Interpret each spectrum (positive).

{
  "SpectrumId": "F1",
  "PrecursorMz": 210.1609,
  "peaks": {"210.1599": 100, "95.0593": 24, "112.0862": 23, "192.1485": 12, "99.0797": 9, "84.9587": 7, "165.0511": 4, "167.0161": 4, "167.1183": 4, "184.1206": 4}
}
Likely formula C11H19N3O ([M+H]+, ion C11H20N3O+). RT 1.8 min.

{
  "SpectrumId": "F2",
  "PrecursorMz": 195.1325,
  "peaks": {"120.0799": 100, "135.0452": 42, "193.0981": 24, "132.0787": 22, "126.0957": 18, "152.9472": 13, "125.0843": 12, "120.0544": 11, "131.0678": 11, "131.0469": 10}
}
No formula scored well. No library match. RT 2.3 min.

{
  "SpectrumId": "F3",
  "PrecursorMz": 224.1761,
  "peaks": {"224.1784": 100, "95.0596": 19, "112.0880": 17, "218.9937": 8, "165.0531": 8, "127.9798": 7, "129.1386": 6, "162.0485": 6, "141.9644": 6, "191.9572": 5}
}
Small ions: 129.1386 C7H17N2+, 95.0596 C5H7N2+. No formula scored well. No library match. RT 2.6 min.

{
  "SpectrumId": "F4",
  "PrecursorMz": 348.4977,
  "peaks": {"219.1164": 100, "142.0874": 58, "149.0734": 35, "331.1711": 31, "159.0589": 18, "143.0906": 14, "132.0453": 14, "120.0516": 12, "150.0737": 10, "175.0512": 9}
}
No formula scored well. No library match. RT 3.1 min.

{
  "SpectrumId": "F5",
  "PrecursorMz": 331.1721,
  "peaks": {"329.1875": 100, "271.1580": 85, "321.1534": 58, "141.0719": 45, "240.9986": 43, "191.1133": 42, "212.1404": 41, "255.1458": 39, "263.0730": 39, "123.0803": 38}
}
Small ions: 123.0803 C8H11O+. No formula scored well. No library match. RT 3.1 min.

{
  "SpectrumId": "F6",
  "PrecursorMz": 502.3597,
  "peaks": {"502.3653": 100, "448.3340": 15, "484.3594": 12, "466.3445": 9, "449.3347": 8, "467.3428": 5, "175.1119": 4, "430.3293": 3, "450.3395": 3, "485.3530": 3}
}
No formula scored well. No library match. RT 3.3 min.

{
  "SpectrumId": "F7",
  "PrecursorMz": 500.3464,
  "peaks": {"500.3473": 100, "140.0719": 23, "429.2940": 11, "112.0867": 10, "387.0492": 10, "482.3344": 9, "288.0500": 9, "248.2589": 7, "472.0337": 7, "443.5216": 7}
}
Neutral losses: H2O to 482.3344. Small ions: 112.0867 C5H10N3+. No formula scored well. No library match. RT 3.5 min.

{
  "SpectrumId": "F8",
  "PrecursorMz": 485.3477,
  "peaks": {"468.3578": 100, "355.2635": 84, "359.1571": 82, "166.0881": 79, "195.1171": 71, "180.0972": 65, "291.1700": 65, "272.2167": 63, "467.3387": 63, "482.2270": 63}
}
Tentative composition C27H49O7+. Some main peaks are unassigned, so the spectrum may be mixed. RT 3.8 min.

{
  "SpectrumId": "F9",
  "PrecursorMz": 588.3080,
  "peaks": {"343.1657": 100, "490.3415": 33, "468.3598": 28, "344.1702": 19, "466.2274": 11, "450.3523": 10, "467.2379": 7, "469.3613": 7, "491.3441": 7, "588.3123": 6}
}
Tentative composition C29H47N3NaO6S+. Another ion of the same compound would help confirm this. RT 3.9 min.
Assigned peaks: 588.3123 C29H47N3NaO6S+ (precursor); 490.3415 C29H45N3NaO2+ (loss of H2O4S)

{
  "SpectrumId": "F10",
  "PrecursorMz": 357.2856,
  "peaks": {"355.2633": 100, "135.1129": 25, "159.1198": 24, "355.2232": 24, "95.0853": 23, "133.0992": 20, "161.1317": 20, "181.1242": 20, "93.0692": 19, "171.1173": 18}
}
Small ions: 161.1317 C12H17+, 135.1129 C5H15N2O2+, 95.0853 C7H11+, 93.0692 C7H9+. No formula scored well. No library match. RT 4.0 min.

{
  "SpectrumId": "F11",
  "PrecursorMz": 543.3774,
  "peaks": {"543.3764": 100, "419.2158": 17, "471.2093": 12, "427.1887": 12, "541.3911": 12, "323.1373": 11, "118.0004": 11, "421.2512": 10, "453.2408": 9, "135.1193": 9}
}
Ion formula C30H52N2NaO5+; adduct and structure open. Another ion of the same compound would help confirm this. RT 4.2 min.

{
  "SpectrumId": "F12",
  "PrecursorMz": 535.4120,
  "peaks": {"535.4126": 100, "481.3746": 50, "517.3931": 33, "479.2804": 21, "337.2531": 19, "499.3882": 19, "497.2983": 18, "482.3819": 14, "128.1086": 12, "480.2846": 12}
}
Tentative composition C31H55N2O5+. RT 4.3 min.

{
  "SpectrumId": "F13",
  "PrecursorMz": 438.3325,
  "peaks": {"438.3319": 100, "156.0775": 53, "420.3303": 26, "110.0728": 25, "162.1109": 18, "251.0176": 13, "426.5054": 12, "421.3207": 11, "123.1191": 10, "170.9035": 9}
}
Ion formula C24H44N3O4+; adduct and structure open. A better scan would help confirm this. RT 4.9 min.

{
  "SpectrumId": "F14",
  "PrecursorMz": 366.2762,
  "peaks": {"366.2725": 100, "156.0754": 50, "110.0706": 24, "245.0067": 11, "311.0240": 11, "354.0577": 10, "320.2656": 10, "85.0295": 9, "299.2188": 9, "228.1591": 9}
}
Small ions: 110.0706 C5H8N3+. Possible markers: 110.0706 (histidine immonium). No formula scored well. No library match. RT 5.0 min.

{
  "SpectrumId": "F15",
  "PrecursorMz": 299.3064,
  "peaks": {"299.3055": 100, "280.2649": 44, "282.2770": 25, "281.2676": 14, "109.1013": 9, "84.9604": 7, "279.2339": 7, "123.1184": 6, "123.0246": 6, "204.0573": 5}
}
Tentative composition C18H39N2O+. RT 5.1 min.

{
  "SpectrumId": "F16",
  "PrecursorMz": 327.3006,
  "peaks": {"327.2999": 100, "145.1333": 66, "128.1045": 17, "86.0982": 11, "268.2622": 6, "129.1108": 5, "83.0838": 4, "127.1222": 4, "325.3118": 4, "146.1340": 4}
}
Likely formula C19H38N2O2 ([M+H]+, ion C19H39N2O2+). RT 5.5 min.
Assigned peaks: 327.2999 C19H39N2O2+ (precursor); 268.2622 C17H34NO+ (loss of C2H5NO); 145.1333 C7H17N2O+ (loss of C12H22O); 127.1222 C7H15N2+
Ranked candidates for C19H38N2O2 [M+H]+: CCCCCCCCCCCC(=O)NCCCCCNC(C)=O (in silico) (0.12); other (0.88)

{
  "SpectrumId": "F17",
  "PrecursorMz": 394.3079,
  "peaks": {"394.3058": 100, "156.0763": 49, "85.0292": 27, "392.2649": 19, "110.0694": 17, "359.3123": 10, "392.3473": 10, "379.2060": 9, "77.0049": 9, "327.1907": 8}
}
Tentative composition C22H40N3O3+. A better scan would help confirm this. RT 5.6 min.

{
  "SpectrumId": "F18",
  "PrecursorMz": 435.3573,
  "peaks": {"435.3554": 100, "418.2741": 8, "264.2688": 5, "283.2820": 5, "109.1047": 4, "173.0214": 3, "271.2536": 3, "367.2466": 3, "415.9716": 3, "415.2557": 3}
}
Tentative composition C24H48N2NaO3+. Another ion of the same compound would help confirm this. RT 5.7 min.

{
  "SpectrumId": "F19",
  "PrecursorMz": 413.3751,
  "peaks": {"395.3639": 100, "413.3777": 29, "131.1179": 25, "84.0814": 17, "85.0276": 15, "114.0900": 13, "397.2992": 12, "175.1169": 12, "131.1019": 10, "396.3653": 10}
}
Tentative composition C24H49N2O3+. RT 5.7 min.
Assigned peaks: 413.3777 C24H49N2O3+ (precursor); 395.3639 C24H47N2O2+ (loss of H2O); 131.1179 C6H15N2O+; 85.0276 C4H5O2+; 84.0814 C5H10N+

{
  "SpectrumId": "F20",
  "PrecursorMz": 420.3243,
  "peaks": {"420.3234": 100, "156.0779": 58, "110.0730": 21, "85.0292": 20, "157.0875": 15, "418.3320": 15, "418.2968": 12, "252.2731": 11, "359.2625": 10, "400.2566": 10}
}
Tentative composition C24H42N3O3+. A better scan would help confirm this. RT 5.8 min.

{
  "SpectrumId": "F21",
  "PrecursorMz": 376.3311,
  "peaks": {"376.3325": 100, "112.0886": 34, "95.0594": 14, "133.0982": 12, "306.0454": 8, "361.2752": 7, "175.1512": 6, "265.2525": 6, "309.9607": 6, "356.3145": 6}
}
Tentative composition C23H42N3O+. A better scan would help confirm this. RT 5.9 min.

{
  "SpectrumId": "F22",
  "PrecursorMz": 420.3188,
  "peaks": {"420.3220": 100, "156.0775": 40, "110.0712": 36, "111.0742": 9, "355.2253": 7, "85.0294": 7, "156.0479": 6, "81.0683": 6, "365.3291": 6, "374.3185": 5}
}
Small ions: 110.0712 C5H8N3+. Possible markers: 110.0712 (histidine immonium). No formula scored well. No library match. RT 6.0 min.

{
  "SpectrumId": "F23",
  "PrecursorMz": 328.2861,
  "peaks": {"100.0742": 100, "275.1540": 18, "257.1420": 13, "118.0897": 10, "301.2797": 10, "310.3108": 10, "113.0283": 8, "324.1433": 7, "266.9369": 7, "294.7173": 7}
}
Ion formula C19H38NO3+; adduct and structure open. A better scan would help confirm this. RT 6.2 min.

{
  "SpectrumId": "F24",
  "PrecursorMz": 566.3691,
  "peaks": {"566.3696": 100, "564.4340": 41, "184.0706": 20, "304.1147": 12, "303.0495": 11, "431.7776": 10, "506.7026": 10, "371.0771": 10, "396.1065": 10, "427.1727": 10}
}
No formula scored well. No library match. RT 6.5 min.

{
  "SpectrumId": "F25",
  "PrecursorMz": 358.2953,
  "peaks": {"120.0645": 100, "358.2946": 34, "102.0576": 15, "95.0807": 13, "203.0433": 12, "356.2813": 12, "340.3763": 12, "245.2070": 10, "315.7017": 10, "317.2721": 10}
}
Tentative composition C20H40NO4+. Likely class: Carboxylic acids and derivatives. RT 6.6 min.
Assigned peaks: 358.2946 C20H40NO4+ (precursor); 120.0645 C4H10NO3+

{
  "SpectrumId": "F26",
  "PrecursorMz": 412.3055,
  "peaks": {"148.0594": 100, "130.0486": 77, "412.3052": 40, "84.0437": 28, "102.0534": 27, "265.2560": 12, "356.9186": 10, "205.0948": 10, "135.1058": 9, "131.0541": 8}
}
Likely formula C23H41NO5 ([M+H]+, ion C23H42NO5+). Likely class: Carboxylic acids and derivatives. RT 6.6 min.
Assigned peaks: 412.3052 C23H42NO5+ (precursor); 148.0594 C5H10NO4+; 84.0437 C4H6NO+

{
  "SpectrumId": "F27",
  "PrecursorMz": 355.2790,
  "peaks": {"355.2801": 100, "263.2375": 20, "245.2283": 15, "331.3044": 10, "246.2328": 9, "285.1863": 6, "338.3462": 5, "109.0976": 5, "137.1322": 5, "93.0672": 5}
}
Small ions: 137.1322 C10H17+. No formula scored well. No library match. RT 6.8 min.

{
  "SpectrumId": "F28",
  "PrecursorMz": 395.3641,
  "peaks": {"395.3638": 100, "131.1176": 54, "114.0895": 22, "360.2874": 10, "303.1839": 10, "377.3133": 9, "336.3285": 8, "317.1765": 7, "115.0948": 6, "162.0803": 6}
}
Tentative composition C24H47N2O2+. RT 6.9 min.

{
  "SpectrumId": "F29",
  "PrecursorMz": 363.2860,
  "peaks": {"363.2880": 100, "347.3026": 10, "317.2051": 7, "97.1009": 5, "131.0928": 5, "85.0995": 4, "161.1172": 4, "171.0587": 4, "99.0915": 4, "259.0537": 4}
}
Small ions: 161.1172 C8H17O3+, 99.0915 C5H11N2+, 97.1009 C7H13+. No formula scored well. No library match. RT 7.1 min.

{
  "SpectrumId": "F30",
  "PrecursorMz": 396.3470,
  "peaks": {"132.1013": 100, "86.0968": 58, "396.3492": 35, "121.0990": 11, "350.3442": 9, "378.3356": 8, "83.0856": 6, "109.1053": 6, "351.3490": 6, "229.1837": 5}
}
A weak lead: FA 18:1 amide of leucine, C24H45NO3, [M+H]+. A better scan would help confirm this. RT 7.6 min.
Assigned peaks: 396.3492 C24H46NO3+ (precursor); 378.3356 C24H44NO2+ (loss of H2O); 132.1013 C6H14NO2+; 86.0968 C5H12N+; 83.0856 C6H11+

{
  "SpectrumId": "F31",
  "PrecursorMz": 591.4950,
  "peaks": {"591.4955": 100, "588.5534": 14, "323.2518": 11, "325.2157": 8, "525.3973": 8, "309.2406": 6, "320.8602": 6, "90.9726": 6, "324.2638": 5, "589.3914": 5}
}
Tentative composition C35H68NaO5+. Another ion of the same compound would help confirm this. RT 9.1 min.

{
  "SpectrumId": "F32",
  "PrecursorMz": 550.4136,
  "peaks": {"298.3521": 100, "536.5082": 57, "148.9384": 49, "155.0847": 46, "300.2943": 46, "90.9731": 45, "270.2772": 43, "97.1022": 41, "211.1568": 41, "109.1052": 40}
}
Small ions: 155.0847 C12H11+. No formula scored well. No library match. RT 9.2 min.

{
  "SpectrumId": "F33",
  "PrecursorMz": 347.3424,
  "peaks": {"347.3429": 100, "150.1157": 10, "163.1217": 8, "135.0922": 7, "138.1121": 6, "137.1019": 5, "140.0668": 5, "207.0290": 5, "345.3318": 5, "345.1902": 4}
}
Tentative composition C23H43N2+. RT 9.3 min.

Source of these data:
Source: Homo sapiens
Acquired on: impact
Preparation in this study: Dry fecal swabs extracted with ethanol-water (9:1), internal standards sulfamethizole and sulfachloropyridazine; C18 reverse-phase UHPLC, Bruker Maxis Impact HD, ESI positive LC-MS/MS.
Sample: time: day 0; method: C18 reverse phase, ESI positive, Maxis Impact HD; material: feces; extract: ethanol-water (9:1); clinical group: healthy
Project: Malawi Legume Study
Keywords: Stool, metabolomics
